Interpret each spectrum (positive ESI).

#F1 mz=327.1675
147.0644	36
202.0837	567 <C10H13NNaO2+ (C7H11NO lost)>
253.1961	37
327.1679	1000 <precursor>
Annotation: C17H24N2NaO3+; most likely C17H24N2O3 as [M+Na]+. No structure assigned. This scan alone may not settle the call. It comes off at 3.9 min.

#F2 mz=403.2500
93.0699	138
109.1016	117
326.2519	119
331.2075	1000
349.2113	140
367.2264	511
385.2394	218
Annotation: Mass differences fit H2O to 385.2394. By mass alone: 109.1016 C8H13+, 93.0699 C7H9+. It comes off at 3.9 min.

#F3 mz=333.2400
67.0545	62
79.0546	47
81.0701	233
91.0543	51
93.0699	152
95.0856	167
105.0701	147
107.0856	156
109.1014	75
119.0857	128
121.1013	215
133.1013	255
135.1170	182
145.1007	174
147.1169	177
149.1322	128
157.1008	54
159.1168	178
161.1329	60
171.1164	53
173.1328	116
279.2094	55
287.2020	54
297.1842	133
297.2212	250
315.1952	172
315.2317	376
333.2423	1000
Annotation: Mass differences fit 3 H2O to 279.2094. By mass alone: 149.1322 C11H17+, 145.1007 C11H13+, 135.1170 C10H15+, 133.1013 C10H13+, 121.1013 C9H13+, 119.0857 C9H11+, 109.1014 C8H13+, 107.0856 C8H11+, 105.0701 C8H9+, 95.0856 C7H11+, 93.0699 C7H9+, 91.0543 C7H7+, 81.0701 C6H9+, 79.0546 C6H7+, 67.0545 C5H7+. It comes off at 4.0 min.

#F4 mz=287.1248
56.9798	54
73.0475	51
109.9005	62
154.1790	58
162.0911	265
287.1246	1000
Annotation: Best ion formula, uncertain: C15H20NaO4+. This scan alone may not settle the call. It comes off at 4.0 min.

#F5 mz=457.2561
81.9384	33
304.7511	43
439.2465	304 <C25H36NaO5+ (H2O lost)>
457.2543	1000 <precursor>
Annotation: Best ion formula, uncertain: C25H38NaO6+. It comes off at 4.2 min.

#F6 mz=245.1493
57.0703	60 <C4H9+ (C7H12N2O4 lost)>
61.0400	674
69.0702	565 <C5H9+ (C6H12N2O4 lost)>
71.0857	103 <C5H11+ (C6H10N2O4 lost)>
77.9363	42
86.0965	63 <C5H12N+ (C6H9NO4 lost)>
111.1169	301 <C8H15+ (C3H6N2O4 lost)>
139.1116	1000 <C9H15O+ (C2H6N2O3 lost)>
156.1387	93 <C9H18NO+ (C2H3NO3 lost)>
157.0605	48 <C6H9N2O3+ (C5H12O lost)>
157.1224	230 <C9H17O2+ (C2H4N2O2 lost)>
199.1439	77 <C10H19N2O2+ (CH2O2 lost)>
227.1381	60 <C11H19N2O3+ (H2O lost)>
245.1519	75 <precursor>
Annotation: [M+H]+ of C11H20N2O4; best candidate, uncertain: 2-(carbamoylcarbamoyl)-2-ethyl-3-methylhexanoic acid, CCCC(C)C(CC)(C(=O)O)C(=O)NC(N)=O. Class: Carboxylic acids and derivatives. It comes off at 4.2 min.
Ranked candidates for C11H20N2O4 [M+H]+: 2-(carbamoylcarbamoyl)-2-ethyl-3-methylhexanoic acid, CCCC(C)C(CC)(C(=O)O)C(=O)NC(N)=O: 67% | not listed: 33%

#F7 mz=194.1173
58.0656	168 <C3H8N+ (C8H8O2 lost)>
71.9521	233
107.0490	19
111.9682	60
112.9784	89
129.9793	19
130.9890	94
135.0440	562 <C8H7O2+ (C3H9N lost)>
136.0470	26
148.9773	21
194.1174	1000 <precursor>
Annotation: C11H16NO2+; most likely C11H16NO2 as [M]+. No structure assigned. It comes off at 4.2 min.
Ranked candidates for C11H16NO2 [M]+: (4-carboxyphenyl)methyl-trimethylazanium, C[N+](C)(C)Cc1ccc(C(=O)O)cc1: 48% | (3-carboxyphenyl)methyl-trimethylazanium, C[N+](C)(C)Cc1cccc(C(=O)O)c1: 3% | not listed: 49%

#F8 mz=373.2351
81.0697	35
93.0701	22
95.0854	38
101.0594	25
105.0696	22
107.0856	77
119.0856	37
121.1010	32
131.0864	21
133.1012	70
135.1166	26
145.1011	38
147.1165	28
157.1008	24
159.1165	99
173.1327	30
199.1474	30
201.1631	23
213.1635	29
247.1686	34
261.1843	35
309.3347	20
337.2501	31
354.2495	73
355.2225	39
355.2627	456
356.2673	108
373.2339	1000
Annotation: Best ion formula, uncertain: C21H34NaO4+. It comes off at 4.3 min.

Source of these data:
Organism or sample type: Rattus norvegicus
Acquired on: Q Exactive
Setting: site NY
Extract: 50% MeOH
Method: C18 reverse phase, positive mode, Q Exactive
Material: cecum
Study: CMI - SEED - Cecum Metabolomics
